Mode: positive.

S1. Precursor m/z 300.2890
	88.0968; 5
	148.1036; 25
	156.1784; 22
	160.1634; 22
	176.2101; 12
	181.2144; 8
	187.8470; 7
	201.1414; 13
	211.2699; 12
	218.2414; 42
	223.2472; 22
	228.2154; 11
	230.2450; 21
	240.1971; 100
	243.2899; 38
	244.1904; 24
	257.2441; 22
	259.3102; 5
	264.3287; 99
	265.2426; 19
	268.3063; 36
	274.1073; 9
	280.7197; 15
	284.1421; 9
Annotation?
Composition C18H38NO2+; not identified further. Some main peaks are unassigned, so the spectrum may be mixed. Elutes at 24.5 min.

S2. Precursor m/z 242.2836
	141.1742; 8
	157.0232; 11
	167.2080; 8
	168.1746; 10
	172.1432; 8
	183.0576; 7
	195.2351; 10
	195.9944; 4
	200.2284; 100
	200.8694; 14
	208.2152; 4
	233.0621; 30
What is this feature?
Composition C16H36N+; not identified further. Some main peaks are unassigned, so the spectrum may be mixed. Elutes at 24.5 min.

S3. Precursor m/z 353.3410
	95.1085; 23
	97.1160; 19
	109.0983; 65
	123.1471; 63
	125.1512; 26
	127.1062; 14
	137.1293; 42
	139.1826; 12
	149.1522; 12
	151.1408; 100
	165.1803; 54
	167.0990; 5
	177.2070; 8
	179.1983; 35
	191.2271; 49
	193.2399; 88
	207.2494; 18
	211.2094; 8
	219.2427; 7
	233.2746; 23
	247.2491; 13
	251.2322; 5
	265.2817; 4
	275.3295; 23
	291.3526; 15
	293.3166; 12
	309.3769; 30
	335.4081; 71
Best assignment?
Composition C23H45O2+; not identified further. A better scan would help confirm this. Some main peaks are unassigned, so the spectrum may be mixed. Elutes at 24.6 min.

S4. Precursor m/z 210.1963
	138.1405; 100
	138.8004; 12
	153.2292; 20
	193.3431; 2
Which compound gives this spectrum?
Ion C12H24N3+, likely [M+H]+ of C12H23N3; structure open. A better scan would help confirm this. (p = 0.79). Elutes at 24.6 min.

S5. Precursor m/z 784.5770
	133.0860; 12 [C6H13O3+]
	177.1120; 2
	184.0733; 3
	309.2790; 100 [C20H37O2+]
What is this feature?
Ion C40H82NO13+, likely [M+NH4]+ of C40H78O13; structure open. (p = 0.83). Elutes at 24.6 min.
Candidates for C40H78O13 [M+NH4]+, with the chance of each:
  CCCCCCCCC=CCCCCCCCC(=O)OCCOCCOCCOCCOCCOCCOCCOCCOCCOCCOCCO (in silico) 0.18
  not listed 0.82

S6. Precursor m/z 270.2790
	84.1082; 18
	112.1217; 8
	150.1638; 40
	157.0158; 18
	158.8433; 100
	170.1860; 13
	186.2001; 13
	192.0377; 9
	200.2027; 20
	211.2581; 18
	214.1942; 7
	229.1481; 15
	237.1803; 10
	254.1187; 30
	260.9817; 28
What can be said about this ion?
Composition C17H36NO+; not identified further. A better scan would help confirm this. Some main peaks are unassigned, so the spectrum may be mixed. Elutes at 24.6 min.

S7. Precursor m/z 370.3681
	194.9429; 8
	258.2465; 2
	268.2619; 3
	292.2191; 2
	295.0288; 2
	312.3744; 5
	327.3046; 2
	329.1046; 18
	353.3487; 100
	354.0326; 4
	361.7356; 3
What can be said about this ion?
Ion formula probably C23H48NO2+. A better scan would help confirm this. Some main peaks are unassigned, so the spectrum may be mixed. Elutes at 24.7 min.

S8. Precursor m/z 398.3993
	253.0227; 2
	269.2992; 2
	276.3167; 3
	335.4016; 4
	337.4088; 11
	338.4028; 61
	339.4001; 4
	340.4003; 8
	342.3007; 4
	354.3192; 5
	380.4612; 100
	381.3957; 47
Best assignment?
Ion formula probably C25H52NO2+. Some main peaks are unassigned, so the spectrum may be mixed. Elutes at 24.7 min.

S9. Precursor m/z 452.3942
	95.0858; 3
	97.1013; 7 [C7H13+]
	100.1120; 4
	103.0389; 24 [C4H7O3+]
	109.1010; 7 [C8H13+]
	111.1166; 4 [C8H15+]
	123.1165; 6 [C9H15+]
	133.0858; 100
	140.1075; 5
	140.1432; 6
	145.1221; 4
	149.0598; 6
	150.0625; 3
	151.0961; 9 [C6H15O4+]
	151.1470; 4
	155.0697; 4
	163.1326; 5 [C8H19O3+]
	177.1119; 20
	195.1224; 6 [C8H19O5+]
	239.1486; 24 [C10H23O6+]
	258.2799; 3
	280.2995; 33
	287.2021; 4
	288.2038; 6
	298.3098; 12
	378.2777; 3
	434.3057; 3
	435.3641; 4
What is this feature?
Tentatively CCCCCCCCCCCCCCOCCOCCOCCOCCOCCO or a related isomer (C24H50O6, [M+NH4]+). (p = 0.68). Elutes at 24.8 min.
Candidates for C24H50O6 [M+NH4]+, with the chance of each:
  CCCCCCCCCCCCCCOCCOCCOCCOCCOCCO 0.68
  not listed 0.32

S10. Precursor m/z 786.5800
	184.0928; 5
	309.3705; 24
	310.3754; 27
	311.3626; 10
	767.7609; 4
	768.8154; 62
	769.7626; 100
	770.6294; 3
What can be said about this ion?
Ion formula probably C40H82NO13+. The selected precursor is its M+2 isotope peak. Elutes at 24.8 min.

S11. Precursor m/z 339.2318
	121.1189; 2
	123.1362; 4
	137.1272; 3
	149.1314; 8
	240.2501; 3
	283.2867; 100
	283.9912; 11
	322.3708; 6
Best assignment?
Composition C23H31O2+; not identified further. A better scan would help confirm this. Some main peaks are unassigned, so the spectrum may be mixed. Elutes at 24.8 min.

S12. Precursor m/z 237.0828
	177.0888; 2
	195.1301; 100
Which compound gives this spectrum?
Likely calcium adduct ion: CaC8H21O3S+. A better scan would help confirm this. (p = 0.91). Elutes at 24.8 min.

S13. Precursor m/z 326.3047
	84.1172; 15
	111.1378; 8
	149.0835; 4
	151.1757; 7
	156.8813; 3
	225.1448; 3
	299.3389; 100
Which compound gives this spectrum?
Composition C20H40NO2+; not identified further. Some main peaks are unassigned, so the spectrum may be mixed. Elutes at 24.9 min.

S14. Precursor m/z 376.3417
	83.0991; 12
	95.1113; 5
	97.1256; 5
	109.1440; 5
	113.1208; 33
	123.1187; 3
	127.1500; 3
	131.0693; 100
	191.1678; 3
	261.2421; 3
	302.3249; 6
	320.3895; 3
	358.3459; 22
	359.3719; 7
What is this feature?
Tentative formulas, best first: C21H46NO4+ (score 0.34, explains 37%). Elutes at 24.9 min.

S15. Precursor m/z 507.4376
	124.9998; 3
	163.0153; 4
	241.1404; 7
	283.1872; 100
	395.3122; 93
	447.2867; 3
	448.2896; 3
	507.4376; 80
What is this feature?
Tentative formulas, best first: C30H60NaO4+ (score 0.15, explains 86%). Elutes at 24.9 min.

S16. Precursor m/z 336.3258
	95.0856; 35 [C7H11+]
	97.1012; 23 [C7H13+]
	100.0758; 8 [C5H10NO+]
	107.0857; 6 [C8H11+]
	109.1012; 28 [C8H13+]
	111.1169; 14 [C8H15+]
	114.0914; 14 [C6H12NO+]
	121.1011; 16 [C9H13+]
	123.1168; 21 [C9H15+]
	128.1070; 13 [C7H14NO+]
	133.1012; 10 [C10H13+]
	135.1168; 16 [C10H15+]
	137.1323; 12 [C10H17+]
	139.1118; 6 [C9H15O+]
	142.1227; 9 [C8H16NO+]
	147.1169; 10 [C11H15+]
	149.1324; 12 [C11H17+]
	151.1480; 7 [C11H19+]
	156.1383; 9 [C9H18NO+]
	161.1325; 12 [C12H17+]
	163.1480; 9 [C12H19+]
	165.1635; 8 [C12H21+]
	170.1541; 6 [C10H20NO+]
	175.1482; 10 [C13H19+]
	189.1632; 8
	301.2887; 65 [C22H37+ (H2O + NH3 lost)]
	319.2995; 100 [C22H39O+ (NH3 lost)]
	336.3258; 86 [C22H42NO+ (precursor)]
Best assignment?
Tentatively the lipid FA 22:2 amide (C22H41NO, [M+H]+). (p = 0.81). Elutes at 25.1 min.

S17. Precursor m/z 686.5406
	97.1012; 9 [C7H13+]
	111.1170; 4
	117.0909; 12 [C6H13O2+]
	131.0704; 4 [C6H11O3+]
	133.0858; 100 [C6H13O3+]
	138.1277; 6
	149.0452; 3
	171.1381; 4
	175.0961; 3
	177.1119; 26 [C8H17O4+]
	184.0732; 4
	221.1380; 4
	255.2321; 4 [C16H31O2+]
	299.2939; 3
	311.2934; 2
	343.0160; 2
	355.0703; 3
	357.0664; 2
	359.0282; 5
	360.0278; 2
	361.0261; 4
	431.0861; 2
	489.3771; 3
	571.4063; 3
	574.3944; 3
	626.4988; 3
Annotation?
Ion formula probably C35H76NO11+. (p = 0.67). Elutes at 25.1 min.
Candidates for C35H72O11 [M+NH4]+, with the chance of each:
  CCCCCCCCCCCCCCCOCCOCCOCCOCCOCCOCCOCCOCCOCCOCCO 0.40
  not listed 0.60

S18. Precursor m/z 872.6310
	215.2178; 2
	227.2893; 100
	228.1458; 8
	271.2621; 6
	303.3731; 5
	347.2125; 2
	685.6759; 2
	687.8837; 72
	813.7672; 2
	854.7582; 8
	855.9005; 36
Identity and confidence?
Composition C44H90NO15+; not identified further. A better scan would help confirm this. Some main peaks are unassigned, so the spectrum may be mixed. Elutes at 25.2 min.

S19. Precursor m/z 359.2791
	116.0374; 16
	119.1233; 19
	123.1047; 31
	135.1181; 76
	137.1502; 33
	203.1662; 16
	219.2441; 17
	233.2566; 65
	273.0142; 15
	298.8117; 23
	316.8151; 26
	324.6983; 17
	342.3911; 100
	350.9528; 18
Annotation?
Ion formula probably C20H39O5+. Another ion of the same compound would help confirm this. Some main peaks are unassigned, so the spectrum may be mixed. Elutes at 25.2 min.

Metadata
Sample origin: Homo sapiens
MS platform: LTQ Orbitrap Velos
Material: primary human airway epithelial cells
Method: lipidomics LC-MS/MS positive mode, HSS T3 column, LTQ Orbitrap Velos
Time: 0 h
Treatment: mock infection
Title: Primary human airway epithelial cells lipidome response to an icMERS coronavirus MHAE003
